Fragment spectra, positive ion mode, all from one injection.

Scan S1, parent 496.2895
479.2641  304 (C26H39O8+ (loss of NH3)), 478.7845  86, 470.2720  104, 461.2531  77 (C26H37O7+ (loss of H2O + NH3)), 243.1516  83, 221.1383  145 (C10H21O5+), 199.1252  99, 177.1120  202 (C8H17O4+),
147.0651  98 (C6H11O4+), 133.0858  500 (C6H13O3+), 131.0703  91 (C6H11O3+), 109.0573  61, 103.0389  603 (C4H7O3+), 102.0673  72, 89.0597  999 (C4H9O2+), 87.0441  542 (C4H7O2+),
80.0547  75, 73.0288  130 (C3H5O2+)
Call: Tentative composition C26H42NO8+. The spectrum may be mixed. RT = 512 s Collision energy 30.

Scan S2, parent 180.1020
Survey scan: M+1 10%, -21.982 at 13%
180.1019  999 (C10H14NO2+ precursor), 163.0929  20, 162.0911  54 (C10H12NO+ (loss of H2O)), 157.9927  44, 140.1141  19, 138.1251  19, 138.0914  144 (C8H12NO+ (loss of C2H2O)), 121.0885  85 (C8H11N+•),
120.0809  128 (C8H10N+ (loss of C2H4O2)), 89.0573  21, 51.9030  18
Call: Composition C10H14NO2+; not identified further. This scan alone may not settle the call. RT = 492 s Collision energy 30.

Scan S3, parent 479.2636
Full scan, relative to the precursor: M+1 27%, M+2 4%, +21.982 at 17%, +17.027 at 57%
479.2635  999 (C26H39O8+ precursor), 461.2533  463 (C26H37O7+ (loss of H2O)), 443.2414  177 (C26H35O6+ (loss of 2 H2O)), 425.2325  233 (C26H33O5+ (loss of 3 H2O)), 407.2220  181 (C26H31O4+ (loss of H8O4)), 397.2373  96 (C25H33O4+ (loss of CH6O4)), 379.2273  97 (C25H31O3+), 305.1867  70,
221.1350  68, 199.1255  65, 180.1019  306, 177.1122  145 (C8H17O4+), 133.0860  293 (C6H13O3+), 103.0389  187 (C4H7O3+), 99.0438  69 (C5H7O2+), 89.0597  511 (C4H9O2+),
87.0441  301 (C4H7O2+), 73.0288  128 (C3H5O2+)
Call: Tentative composition C26H39O8+. RT = 511 s Collision energy 30.

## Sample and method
Acquired on: Thermo Scientific Q Exactive Plus
